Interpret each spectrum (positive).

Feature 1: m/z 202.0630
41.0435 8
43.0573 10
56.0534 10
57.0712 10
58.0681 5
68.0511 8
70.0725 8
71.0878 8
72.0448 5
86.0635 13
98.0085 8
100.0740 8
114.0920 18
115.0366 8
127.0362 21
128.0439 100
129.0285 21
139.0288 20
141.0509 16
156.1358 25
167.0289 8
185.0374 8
Low-mass fragments fit 72.0448 C3H6NO+, 68.0511 C4H6N+, 57.0712 C4H9+. Retention 5.3 min.

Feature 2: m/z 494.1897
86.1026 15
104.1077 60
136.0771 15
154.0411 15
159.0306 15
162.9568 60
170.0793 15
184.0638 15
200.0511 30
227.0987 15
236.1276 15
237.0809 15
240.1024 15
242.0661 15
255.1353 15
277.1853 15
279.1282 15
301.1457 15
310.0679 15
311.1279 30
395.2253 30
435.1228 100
A weak lead: LPC 11:1;O2, C19H38NO9P, [M+K]+. Another ion of the same compound would help confirm this. (p = 0.80). Retention 5.3 min.
Assigned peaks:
435.1228 = C16H29KO9P+ (loss of C3H9N)
395.2253 = C18H36O7P+ (loss of CH2KNO2)
242.0661 = C10H12NO6+
162.9568 = C2H5KO4P+
159.0306 = C6H7O5+
136.0771 = C8H10NO+
104.1077 = C5H14NO+

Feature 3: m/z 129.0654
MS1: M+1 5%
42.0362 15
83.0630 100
C5H9N2O2+; most likely C5H8N2O2 as [M+H]+. No structure assigned. Retention 5.3 min.

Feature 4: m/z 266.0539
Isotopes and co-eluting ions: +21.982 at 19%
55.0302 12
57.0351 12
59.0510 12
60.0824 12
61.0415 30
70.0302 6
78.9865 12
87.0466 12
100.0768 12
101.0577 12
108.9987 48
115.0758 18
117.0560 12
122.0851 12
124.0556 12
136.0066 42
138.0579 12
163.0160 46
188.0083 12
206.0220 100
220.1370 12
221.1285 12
Mass differences fit C6H6 to 188.0083. Low-mass fragments fit 70.0302 C3H4NO+, 60.0824 C3H10N+, 59.0510 C3H7O+, 57.0351 C3H5O+, 55.0302 C2H3N2+. Retention 5.3 min.

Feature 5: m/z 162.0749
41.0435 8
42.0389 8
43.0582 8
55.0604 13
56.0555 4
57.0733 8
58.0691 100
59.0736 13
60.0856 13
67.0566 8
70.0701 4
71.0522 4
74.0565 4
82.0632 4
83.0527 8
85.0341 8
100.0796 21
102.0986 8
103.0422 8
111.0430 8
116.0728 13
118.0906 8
Ion formula C6H12NO4+; adduct and structure open. Much of the strong signal is not assigned to this ion. Retention 5.4 min.

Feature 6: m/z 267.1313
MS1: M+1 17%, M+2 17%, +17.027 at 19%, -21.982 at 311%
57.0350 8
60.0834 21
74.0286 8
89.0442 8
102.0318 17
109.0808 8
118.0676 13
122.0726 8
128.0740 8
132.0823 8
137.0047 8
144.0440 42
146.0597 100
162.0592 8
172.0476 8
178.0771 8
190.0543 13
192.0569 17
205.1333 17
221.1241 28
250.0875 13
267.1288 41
Low-mass fragments fit 132.0823 C9H10N+, 57.0350 C3H5O+. Retention 5.4 min.

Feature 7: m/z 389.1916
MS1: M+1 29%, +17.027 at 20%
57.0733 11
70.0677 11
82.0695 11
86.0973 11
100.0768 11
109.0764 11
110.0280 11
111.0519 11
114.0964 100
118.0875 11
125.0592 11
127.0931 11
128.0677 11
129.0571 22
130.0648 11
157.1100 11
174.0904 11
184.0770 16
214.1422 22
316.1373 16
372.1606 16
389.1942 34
Low-mass fragments fit 118.0875 C5H12NO2+, 86.0973 C5H12N+. Retention 5.4 min.

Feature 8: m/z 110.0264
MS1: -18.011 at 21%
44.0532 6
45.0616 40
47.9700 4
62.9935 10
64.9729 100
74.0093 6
Ion formula C2H8NO2S+; adduct and structure open. Much of the strong signal is not assigned to this ion. Retention 5.4 min.

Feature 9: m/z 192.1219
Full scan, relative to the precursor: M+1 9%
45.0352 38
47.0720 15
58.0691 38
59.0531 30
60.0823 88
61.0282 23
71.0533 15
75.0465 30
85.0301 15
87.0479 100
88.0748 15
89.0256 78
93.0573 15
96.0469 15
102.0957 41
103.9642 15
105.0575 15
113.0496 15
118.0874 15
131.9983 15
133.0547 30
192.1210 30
Ion formula probably C8H18NO4+. The call may need more than this one scan. Retention 5.4 min.

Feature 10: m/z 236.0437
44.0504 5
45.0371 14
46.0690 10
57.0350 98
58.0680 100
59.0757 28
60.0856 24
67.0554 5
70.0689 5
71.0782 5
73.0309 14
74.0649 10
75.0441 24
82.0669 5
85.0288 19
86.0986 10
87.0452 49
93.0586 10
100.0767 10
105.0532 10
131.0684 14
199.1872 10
Ion formula probably C6H16KNO4P+. Another ion of the same compound would help confirm this. The spectrum may be mixed. Retention 5.4 min.

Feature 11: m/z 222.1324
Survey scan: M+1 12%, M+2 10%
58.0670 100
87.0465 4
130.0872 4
Formula candidates: C9H20NO5+ (score 0.59, explains 66%). Under C9H20NO5+: peaks explained: 130.0872 C6H12NO2+, 58.0670 C3H8N+. Retention 5.4 min.

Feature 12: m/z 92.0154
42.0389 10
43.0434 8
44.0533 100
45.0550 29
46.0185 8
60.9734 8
Ion formula probably C2H6NOS+. Another ion of the same compound would help confirm this. Much of the strong signal is not assigned to this ion. Retention 5.4 min.

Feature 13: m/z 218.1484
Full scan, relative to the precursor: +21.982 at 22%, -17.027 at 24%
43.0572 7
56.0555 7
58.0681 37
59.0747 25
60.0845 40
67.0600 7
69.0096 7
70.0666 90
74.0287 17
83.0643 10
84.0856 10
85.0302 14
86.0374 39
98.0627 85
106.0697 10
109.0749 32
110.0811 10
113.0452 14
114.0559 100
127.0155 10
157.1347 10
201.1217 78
Ion formula C9H20N3O3+; adduct and structure open. Retention 5.4 min.

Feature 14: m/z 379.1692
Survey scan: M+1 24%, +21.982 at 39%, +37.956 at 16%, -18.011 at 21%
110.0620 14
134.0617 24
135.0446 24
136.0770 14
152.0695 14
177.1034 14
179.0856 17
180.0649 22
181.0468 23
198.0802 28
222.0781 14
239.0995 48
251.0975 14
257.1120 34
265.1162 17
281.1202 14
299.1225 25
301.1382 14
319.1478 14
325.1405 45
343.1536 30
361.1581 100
Mass differences fit 2 H2O to 343.1536, 3 H2O to 325.1405. Retention 5.4 min.

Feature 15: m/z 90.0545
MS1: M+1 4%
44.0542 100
Ion formula probably C3H8NO2+. The call may need more than this one scan. Much of the strong signal is not assigned to this ion. Retention 5.4 min.

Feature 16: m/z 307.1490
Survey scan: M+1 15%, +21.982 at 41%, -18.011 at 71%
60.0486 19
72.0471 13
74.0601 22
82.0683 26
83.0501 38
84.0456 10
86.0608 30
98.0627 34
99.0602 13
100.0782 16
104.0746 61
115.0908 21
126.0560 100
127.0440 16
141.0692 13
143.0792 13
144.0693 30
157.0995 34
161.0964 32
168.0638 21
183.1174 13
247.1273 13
Low-mass fragments fit 86.0608 C4H8NO+, 84.0456 C4H6NO+, 74.0601 C3H8NO+. Retention 5.4 min.

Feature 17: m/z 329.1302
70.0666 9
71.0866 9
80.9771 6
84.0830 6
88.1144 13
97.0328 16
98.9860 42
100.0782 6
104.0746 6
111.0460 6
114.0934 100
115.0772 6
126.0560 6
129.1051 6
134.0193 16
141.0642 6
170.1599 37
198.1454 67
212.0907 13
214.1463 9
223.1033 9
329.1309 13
Low-mass fragments fit 114.0934 C6H12NO+, 84.0830 C5H10N+, 71.0866 C5H11+, 70.0666 C4H8N+. The spectrum may be mixed. Retention 5.4 min.

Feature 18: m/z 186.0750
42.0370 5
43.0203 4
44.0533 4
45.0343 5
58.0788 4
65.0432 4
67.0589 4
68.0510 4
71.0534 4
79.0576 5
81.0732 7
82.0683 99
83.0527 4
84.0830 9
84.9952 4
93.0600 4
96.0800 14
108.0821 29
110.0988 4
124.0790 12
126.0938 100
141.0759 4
Low-mass fragments fit 84.0830 C5H10N+, 45.0343 C2H5O+. Retention 5.4 min.

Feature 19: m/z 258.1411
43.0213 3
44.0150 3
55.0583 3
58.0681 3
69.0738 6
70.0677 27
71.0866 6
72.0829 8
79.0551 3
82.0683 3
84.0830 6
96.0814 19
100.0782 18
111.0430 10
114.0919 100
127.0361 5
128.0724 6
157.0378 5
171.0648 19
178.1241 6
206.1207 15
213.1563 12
Low-mass fragments fit 84.0830 C5H10N+, 72.0829 C4H10N+, 71.0866 C5H11+. Retention 5.4 min.

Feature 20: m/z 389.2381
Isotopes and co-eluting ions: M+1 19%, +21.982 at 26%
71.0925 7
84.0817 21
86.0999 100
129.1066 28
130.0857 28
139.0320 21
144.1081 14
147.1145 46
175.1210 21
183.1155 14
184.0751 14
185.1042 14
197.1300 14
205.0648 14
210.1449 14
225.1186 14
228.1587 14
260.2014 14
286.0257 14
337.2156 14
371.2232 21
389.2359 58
Mass differences fit C5H7NO3 to 260.2014. Low-mass fragments fit 84.0817 C5H10N+. Retention 5.5 min.

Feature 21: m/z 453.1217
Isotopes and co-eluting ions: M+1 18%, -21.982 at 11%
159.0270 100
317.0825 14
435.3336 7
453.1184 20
Ion formula probably C16H22N4NaO10+. Another ion of the same compound would help confirm this. (p = 0.75). Retention 5.5 min.
Assigned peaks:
317.0825 = C15H13N2O6+ (loss of CH9N2NaO4)

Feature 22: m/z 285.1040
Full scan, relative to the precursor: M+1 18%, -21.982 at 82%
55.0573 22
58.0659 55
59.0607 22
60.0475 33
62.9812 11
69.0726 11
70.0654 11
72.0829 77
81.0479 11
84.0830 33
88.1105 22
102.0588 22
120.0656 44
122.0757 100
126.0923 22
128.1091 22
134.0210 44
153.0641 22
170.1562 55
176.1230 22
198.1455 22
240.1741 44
Mass differences fit C5H8O4 to 153.0641. Low-mass fragments fit 120.0656 C4H10NO3+, 84.0830 C5H10N+, 72.0829 C4H10N+, 70.0654 C4H8N+, 59.0607 C2H7N2+, 58.0659 C3H8N+. Retention 5.5 min.

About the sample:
Organism or sample type: Haliotis discus hannai
Mass spectrometer: ABI Sciex 5600 TripleTOF
Treatment: 31 °C acute heat for 3 hours
Acclimation: 30 °C for 62 days
Method: positive ion mode, HILIC
Material: hepatopancreas
Run details: heat exposure: group H exposure to 31°C for 3hours; chromatography: HILIC; Acquity UPLC BEH Amide (100 x 2.1mm, 1.7µm)
Data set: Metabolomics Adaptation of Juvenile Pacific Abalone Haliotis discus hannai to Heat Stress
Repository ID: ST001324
